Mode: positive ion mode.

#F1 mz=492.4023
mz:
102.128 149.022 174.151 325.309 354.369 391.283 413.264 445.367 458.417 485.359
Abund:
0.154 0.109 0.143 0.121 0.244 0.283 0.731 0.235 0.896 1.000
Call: Ion formula probably C30H54NO4+. A better scan would help confirm this. Some main peaks are unassigned, so the spectrum may be mixed. Eluted at 5.1 min.

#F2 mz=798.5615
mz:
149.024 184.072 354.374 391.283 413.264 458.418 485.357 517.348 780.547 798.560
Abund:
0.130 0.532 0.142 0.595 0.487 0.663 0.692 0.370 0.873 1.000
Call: Ion C44H81NO9P+, likely [M+H]+ of C44H80NO9P; structure open. Eluted at 5.1 min.

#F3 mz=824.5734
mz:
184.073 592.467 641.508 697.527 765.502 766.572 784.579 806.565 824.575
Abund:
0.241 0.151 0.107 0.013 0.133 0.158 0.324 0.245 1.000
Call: Ion C46H83NO9P+, likely [M+H]+ of C46H82NO9P; structure open. A better scan would help confirm this. Eluted at 5.2 min.

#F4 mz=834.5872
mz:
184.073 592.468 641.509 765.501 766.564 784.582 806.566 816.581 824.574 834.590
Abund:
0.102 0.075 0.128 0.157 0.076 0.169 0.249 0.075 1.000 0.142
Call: Ion formula probably C44H84NO13+. Some main peaks are unassigned, so the spectrum may be mixed. Eluted at 5.2 min.

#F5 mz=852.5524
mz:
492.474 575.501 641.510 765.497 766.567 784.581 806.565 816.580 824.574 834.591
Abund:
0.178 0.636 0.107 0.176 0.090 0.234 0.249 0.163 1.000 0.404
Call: Ion formula probably C43H83NO13P+. A better scan would help confirm this. Eluted at 5.2 min.

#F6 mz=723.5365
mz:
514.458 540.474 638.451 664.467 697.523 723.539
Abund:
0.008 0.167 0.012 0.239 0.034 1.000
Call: A weak lead: SM 34:2;O2, C39H77N2O6P, [M+Na]+. Eluted at 5.4 min.

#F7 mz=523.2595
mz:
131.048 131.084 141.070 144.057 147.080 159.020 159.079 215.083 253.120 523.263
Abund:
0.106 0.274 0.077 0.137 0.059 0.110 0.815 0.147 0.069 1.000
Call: Small ions: 141.070 C11H9+. Eluted at 5.4 min.

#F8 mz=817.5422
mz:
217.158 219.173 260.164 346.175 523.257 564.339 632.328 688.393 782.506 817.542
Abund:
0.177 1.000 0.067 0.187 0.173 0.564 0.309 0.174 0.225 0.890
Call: Ion C48H73N4O7+, likely [M+NH4]+ of C48H69N3O7; structure open. Class: Benzene and substituted derivatives. Eluted at 5.4 min.
Possible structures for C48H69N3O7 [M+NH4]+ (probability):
  CC(C)(C)c1cc(Cn2c(=O)n(Cc3cc(C(C)(C)C)c(O)c(C(C)(C)C)c3)c(=O)n(C(O)c3cc(C(C)(C)C)c(O)c(C(C)(C)C)c3)c2=O)cc(C(C)(C)C)c1O (in silico) (0.12)
  CC(C)(C)c1cc(Cn2c(=O)n(Cc3cc(C(C)(C)C)c(O)c(C(C)(C)C)c3)c(=O)n(Cc3cc(C(C)(C)C)c(O)c(C(C)(C)CO)c3)c2=O)cc(C(C)(C)C)c1O (in silico) (0.04)
  other (0.84)

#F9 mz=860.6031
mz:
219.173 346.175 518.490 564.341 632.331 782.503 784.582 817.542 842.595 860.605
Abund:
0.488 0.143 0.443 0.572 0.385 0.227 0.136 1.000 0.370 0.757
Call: Ion formula probably C46H86NO13+. Class: Sphingolipids. Eluted at 5.4 min.

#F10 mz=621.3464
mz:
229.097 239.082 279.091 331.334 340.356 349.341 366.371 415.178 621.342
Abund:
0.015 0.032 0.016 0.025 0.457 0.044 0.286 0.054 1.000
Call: Likely siloxane background ion. A better scan would help confirm this. Eluted at 5.4 min.

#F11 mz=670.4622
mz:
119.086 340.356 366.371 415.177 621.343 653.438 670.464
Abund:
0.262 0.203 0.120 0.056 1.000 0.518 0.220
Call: Ion formula probably C40H64NO7+. A better scan would help confirm this. Eluted at 5.4 min.

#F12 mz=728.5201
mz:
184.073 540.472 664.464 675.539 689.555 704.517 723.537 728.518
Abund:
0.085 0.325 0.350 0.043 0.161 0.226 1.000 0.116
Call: Ion formula probably C40H75NO8P+. A better scan would help confirm this. Some main peaks are unassigned, so the spectrum may be mixed. Eluted at 5.5 min.

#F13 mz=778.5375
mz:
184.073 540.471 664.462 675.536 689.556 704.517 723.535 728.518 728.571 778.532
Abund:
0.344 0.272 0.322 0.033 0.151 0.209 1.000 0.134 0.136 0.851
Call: Ion C44H77NO8P+, likely [M+H]+ of C44H76NO8P; structure open. Class: Glycerophospholipids. Eluted at 5.5 min.

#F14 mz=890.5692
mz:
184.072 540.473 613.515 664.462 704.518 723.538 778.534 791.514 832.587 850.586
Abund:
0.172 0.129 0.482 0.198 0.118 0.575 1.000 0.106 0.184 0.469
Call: Ion formula probably C46H85NO13P+. A better scan would help confirm this. Eluted at 5.5 min.

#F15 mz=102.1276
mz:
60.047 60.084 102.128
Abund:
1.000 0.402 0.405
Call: Ion formula probably C6H16N+. Some main peaks are unassigned, so the spectrum may be mixed. Eluted at 5.6 min.

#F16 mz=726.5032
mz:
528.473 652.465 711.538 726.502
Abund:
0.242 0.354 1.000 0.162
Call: Ion formula probably C38H74NNaO8P+. This ion alone may not settle the call. Some main peaks are unassigned, so the spectrum may be mixed. Eluted at 5.6 min.

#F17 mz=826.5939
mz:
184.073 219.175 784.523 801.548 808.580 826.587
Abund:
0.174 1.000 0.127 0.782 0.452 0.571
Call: A weak lead: PC 38:4;O, C46H84NO9P, [M+H]+. This ion alone may not settle the call. Eluted at 5.6 min.

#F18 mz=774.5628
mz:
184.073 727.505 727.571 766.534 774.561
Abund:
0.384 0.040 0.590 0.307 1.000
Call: Ion formula probably C42H81NO9P+. Eluted at 5.7 min.

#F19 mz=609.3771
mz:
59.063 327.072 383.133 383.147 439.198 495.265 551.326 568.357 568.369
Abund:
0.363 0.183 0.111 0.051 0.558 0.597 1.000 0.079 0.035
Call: Ion formula probably C36H54N2O4P+. This ion alone may not settle the call. Eluted at 5.7 min.

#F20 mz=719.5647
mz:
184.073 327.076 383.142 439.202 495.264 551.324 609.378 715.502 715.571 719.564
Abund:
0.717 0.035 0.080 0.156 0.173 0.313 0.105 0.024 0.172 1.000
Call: Ion formula probably C39H80N2O7P+. A better scan would help confirm this. Eluted at 5.7 min.

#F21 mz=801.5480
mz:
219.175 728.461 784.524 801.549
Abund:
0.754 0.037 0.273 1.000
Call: [M+NH4]+ of C48H69N3O6; best candidate, uncertain: Irganox 3114, CC(C)(C)c1cc(Cn2c(=O)n(Cc3cc(C(C)(C)C)c(O)c(C(C)(C)C)c3)c(=O)n(Cc3cc(C(C)(C)C)c(O)c(C(C)(C)C)c3)c2=O)cc(C(C)(C)C)c1O. Class: Benzene and substituted derivatives. Eluted at 5.8 min.
Possible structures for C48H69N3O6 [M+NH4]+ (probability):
  Irganox 3114, CC(C)(C)c1cc(Cn2c(=O)n(Cc3cc(C(C)(C)C)c(O)c(C(C)(C)C)c3)c(=O)n(Cc3cc(C(C)(C)C)c(O)c(C(C)(C)C)c3)c2=O)cc(C(C)(C)C)c1O (0.66)
  other (0.34)

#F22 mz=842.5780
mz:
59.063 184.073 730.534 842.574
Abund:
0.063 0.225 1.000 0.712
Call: Ion formula probably C50H76N5O6+. This ion alone may not settle the call. Eluted at 5.9 min.

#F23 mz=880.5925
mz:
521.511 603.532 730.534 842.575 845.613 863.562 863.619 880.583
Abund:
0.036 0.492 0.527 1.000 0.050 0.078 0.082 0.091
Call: Ion formula probably C45H87NO13P+. A better scan would help confirm this. Eluted at 5.9 min.

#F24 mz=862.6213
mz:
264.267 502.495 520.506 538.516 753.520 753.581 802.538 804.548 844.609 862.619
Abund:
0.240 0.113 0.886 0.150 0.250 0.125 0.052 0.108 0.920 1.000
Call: A weak lead: Hex2Cer 34:1;O2, C46H87NO13, [M+H]+. Eluted at 5.9 min.

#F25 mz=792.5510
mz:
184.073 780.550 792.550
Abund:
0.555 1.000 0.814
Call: Ion C45H79NO8P+, likely [M+H]+ of C45H78NO8P; structure open. Class: Glycerophospholipids. Eluted at 6.0 min.

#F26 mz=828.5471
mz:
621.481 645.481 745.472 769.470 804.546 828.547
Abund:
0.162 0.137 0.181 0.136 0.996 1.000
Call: Ion formula probably C46H80NNaO8P+. A better scan would help confirm this. Eluted at 6.1 min.

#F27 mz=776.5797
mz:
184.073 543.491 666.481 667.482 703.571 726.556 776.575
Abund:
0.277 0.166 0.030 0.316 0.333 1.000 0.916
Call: Ion formula probably C42H83NO9P+. A better scan would help confirm this. Eluted at 6.1 min.

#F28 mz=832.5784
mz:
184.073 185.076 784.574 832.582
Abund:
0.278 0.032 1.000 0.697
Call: Ion formula probably C48H83NO8P+. Eluted at 6.1 min.

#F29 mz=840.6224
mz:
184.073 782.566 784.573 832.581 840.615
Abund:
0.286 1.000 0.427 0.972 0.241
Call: Ion formula probably C47H88N2O8P+. Eluted at 6.1 min.

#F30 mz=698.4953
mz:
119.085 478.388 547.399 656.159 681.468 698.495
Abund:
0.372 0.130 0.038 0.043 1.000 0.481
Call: Ion formula probably C42H68NO7+. Eluted at 6.2 min.
Possible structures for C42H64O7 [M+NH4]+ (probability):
  CCCCCCCCCCCCCCCCCC(=O)OCC(O)C1OC(c2ccc(C)c(C)c2)OC2COC(c3ccc(C)c(C)c3)OC21 (0.14)
  other (0.86)

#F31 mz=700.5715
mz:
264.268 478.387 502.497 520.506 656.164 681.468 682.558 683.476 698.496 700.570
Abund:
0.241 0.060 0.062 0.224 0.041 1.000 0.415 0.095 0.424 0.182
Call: The ion is C40H78NO8+. Some main peaks are unassigned, so the spectrum may be mixed. Eluted at 6.2 min.

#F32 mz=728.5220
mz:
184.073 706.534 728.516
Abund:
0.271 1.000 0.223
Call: Ion formula probably C38H76NNaO8P+. This ion alone may not settle the call. Some main peaks are unassigned, so the spectrum may be mixed. Eluted at 6.2 min.

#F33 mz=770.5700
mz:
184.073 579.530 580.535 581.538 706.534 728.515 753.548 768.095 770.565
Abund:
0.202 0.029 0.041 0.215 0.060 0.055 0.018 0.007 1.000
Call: Ion formula probably C43H81NO8P+. A better scan would help confirm this. Eluted at 6.2 min.

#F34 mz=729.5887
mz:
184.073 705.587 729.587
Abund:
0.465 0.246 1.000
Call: Likely the lipid SM 36:2;O2 (C41H81N2O6P, [M+H]+). Eluted at 6.3 min.

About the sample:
Species: Homo sapiens
Material: plasma
Study: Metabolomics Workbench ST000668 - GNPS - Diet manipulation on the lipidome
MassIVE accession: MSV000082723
